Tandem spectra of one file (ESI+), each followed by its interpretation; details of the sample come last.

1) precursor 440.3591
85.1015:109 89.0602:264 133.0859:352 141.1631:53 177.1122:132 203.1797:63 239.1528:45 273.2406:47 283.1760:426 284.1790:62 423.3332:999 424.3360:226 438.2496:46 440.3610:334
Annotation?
Tentatively CCCCCCCCCCOCCOCCOCCOCCOCCOCCO or a related isomer (C22H46O7, [M+NH4]+). Class: Organooxygen compounds. (p = 0.62). RT = 5.9 min.
Candidates for C22H46O7 [M+NH4]+, with the chance of each: CCCCCCCCCCOCCOCCOCCOCCOCCOCCO 0.62; CC(C)CCCCCCCOCCOCCOCCOCCOCCOCCO 0.05; CCCCCC(CCC)COCCOCCOCCOCCOCCOCCO 0.03; other 0.30
Peaks: m/z 440.3610 precursor; m/z 423.3332 C22H47O7+ (loss of NH3); m/z 283.1760 C12H27O7+ (loss of C10H23N); m/z 203.1797 C15H23+; m/z 141.1631 C10H21+; m/z 89.0602 C4H9O2+; m/z 85.1015 C6H13+

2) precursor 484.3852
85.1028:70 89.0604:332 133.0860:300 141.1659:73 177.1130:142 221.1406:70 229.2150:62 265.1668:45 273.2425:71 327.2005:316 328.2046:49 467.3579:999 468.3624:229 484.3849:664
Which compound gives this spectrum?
Tentatively CCCCCCCCCCOCCOCCOCCOCCOCCOCCOCCO or a related isomer (C24H50O8, [M+NH4]+). Class: Organooxygen compounds. (p = 0.59). RT = 5.9 min.
Candidates for C24H50O8 [M+NH4]+, with the chance of each: CCCCCCCCCCOCCOCCOCCOCCOCCOCCOCCO 0.59; CC(C)CCCCCCCOCCOCCOCCOCCOCCOCCOCCO 0.06; other 0.35
Peaks: m/z 484.3849 precursor; m/z 467.3579 C24H51O8+ (loss of NH3); m/z 327.2005 C14H31O8+ (loss of C10H23N); m/z 229.2150 C14H29O2+; m/z 89.0604 C4H9O2+

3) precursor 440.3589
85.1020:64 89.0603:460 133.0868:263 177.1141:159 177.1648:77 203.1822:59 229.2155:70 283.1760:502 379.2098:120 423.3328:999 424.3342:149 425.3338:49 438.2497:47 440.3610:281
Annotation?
Tentatively CCCCCCCCCCOCCOCCOCCOCCOCCOCCO or a related isomer (C22H46O7, [M+NH4]+). Class: Organooxygen compounds. (p = 0.61). RT = 5.9 min.
Candidates for C22H46O7 [M+NH4]+, with the chance of each: CCCCCCCCCCOCCOCCOCCOCCOCCOCCO 0.61; CC(C)CCCCCCCOCCOCCOCCOCCOCCOCCO 0.05; CCCCCC(CCC)COCCOCCOCCOCCOCCOCCO 0.03; other 0.31
Peaks: m/z 440.3610 precursor; m/z 423.3328 C22H47O7+ (loss of NH3); m/z 283.1760 C12H27O7+ (loss of C10H23N); m/z 229.2155 C14H29O2+; m/z 89.0603 C4H9O2+; m/z 85.1020 C6H13+

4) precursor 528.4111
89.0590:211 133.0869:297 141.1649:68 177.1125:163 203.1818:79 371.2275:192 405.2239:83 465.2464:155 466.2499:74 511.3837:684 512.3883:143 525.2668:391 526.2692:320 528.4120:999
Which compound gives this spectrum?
C26H58NO9+; most likely C26H54O9 as [M+NH4]+. No structure assigned. RT = 5.9 min

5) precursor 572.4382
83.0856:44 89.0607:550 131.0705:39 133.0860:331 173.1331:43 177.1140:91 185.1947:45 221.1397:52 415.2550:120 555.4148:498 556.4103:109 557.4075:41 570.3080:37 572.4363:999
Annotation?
Tentative composition C28H62NO10+. A better scan would help confirm this. RT = 5.9 min

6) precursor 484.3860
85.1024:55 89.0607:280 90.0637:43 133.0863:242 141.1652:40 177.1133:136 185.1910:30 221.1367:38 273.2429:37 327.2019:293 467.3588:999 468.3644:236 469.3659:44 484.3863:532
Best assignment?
Tentative composition C24H54NO8+. A better scan would help confirm this. (p = 0.69). RT = 5.9 min.
Candidates for C24H50O8 [M+NH4]+, with the chance of each: CCCCCCCCCCOCCOCCOCCOCCOCCOCCOCCO 0.24; other 0.76
Peaks: m/z 484.3863 precursor; m/z 467.3588 C24H51O8+ (loss of NH3); m/z 327.2019 C14H31O8+ (loss of C10H23N)

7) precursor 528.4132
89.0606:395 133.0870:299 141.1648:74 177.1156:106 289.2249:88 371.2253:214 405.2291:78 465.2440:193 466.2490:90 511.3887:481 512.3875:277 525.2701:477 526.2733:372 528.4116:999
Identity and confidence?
Tentative composition C26H58NO9+. A better scan would help confirm this. RT = 5.9 min

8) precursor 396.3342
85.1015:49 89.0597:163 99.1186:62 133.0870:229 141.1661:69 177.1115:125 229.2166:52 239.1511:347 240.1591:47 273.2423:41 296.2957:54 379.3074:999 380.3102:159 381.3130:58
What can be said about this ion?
Ion formula C20H46NO6+; adduct and structure open. A better scan would help confirm this. RT = 5.9 min

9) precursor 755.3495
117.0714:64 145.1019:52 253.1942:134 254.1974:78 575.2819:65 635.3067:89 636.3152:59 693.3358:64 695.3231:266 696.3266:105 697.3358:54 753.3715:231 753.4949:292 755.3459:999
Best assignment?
Neutral losses: C6H12O6 to 575.2819. Formula: undetermined. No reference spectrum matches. RT = 5.9 min

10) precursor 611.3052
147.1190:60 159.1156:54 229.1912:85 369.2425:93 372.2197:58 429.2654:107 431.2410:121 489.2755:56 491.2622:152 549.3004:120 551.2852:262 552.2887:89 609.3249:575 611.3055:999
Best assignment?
Tentative composition C29H48NaO12+. A better scan would help confirm this. (p = 0.77). RT = 5.9 min.
Peaks: m/z 611.3055 precursor; m/z 551.2852 C29H43O10+ (loss of H5NaO2); m/z 549.3004 C28H46NaO9+ (loss of CH2O3); m/z 431.2410 C23H36NaO6+ (loss of C6H12O6); m/z 429.2654 C26H37O5+ (loss of C3H11NaO7); m/z 159.1156 C12H15+

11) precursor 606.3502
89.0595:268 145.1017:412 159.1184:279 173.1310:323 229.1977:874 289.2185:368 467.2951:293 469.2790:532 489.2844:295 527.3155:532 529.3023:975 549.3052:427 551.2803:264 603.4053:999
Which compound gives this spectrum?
Tentative composition C29H52NO12+. A better scan would help confirm this. RT = 5.9 min

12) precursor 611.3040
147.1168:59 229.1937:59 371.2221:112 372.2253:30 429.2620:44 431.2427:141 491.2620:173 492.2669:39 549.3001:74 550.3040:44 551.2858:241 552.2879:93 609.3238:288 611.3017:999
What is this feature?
Tentative composition C29H48NaO12+. A better scan would help confirm this. (p = 0.88). RT = 5.9 min.
Peaks: m/z 611.3017 precursor; m/z 551.2858 C29H43O10+ (loss of H5NaO2); m/z 549.3001 C28H46NaO9+ (loss of CH2O3); m/z 229.1937 C17H25+; m/z 147.1168 C11H15+

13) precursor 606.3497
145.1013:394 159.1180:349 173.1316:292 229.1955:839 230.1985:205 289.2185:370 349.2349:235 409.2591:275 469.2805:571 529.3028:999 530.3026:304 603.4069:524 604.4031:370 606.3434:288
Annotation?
Tentative composition C29H52NO12+. A better scan would help confirm this. (p = 0.78). RT = 6.0 min.
Peaks: m/z 606.3434 precursor; m/z 529.3028 C27H45O10+ (loss of C2H7NO2); m/z 469.2805 C25H41O8+ (loss of C4H11NO4); m/z 409.2591 C23H37O6+ (loss of C6H15NO6); m/z 349.2349 C21H33O4+; m/z 229.1955 C17H25+; m/z 173.1316 C13H17+; m/z 145.1013 C11H13+

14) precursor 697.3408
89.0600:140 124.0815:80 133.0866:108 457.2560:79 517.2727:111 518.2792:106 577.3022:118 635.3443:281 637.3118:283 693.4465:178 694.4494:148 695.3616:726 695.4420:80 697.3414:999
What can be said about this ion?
Tentative composition C33H54NaO14+. A better scan would help confirm this. RT = 6.0 min

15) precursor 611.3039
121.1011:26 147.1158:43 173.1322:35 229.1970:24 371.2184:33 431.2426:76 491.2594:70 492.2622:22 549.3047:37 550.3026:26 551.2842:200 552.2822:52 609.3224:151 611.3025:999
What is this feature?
Tentative composition C29H48NaO12+. A better scan would help confirm this. (p = 0.88). RT = 6.0 min.
Peaks: m/z 611.3025 precursor; m/z 549.3047 C28H46NaO9+ (loss of CH2O3); m/z 491.2594 C25H40NaO8+ (loss of C4H8O4); m/z 371.2184 C21H32NaO4+; m/z 173.1322 C13H17+; m/z 147.1158 C11H15+; m/z 121.1011 C9H13+

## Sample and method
Organism: Homo sapiens
Acquired on: maXis
Study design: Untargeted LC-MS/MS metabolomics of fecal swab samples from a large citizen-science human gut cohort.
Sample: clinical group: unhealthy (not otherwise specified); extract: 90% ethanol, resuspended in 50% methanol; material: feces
Project: AmericanGut3K dataset
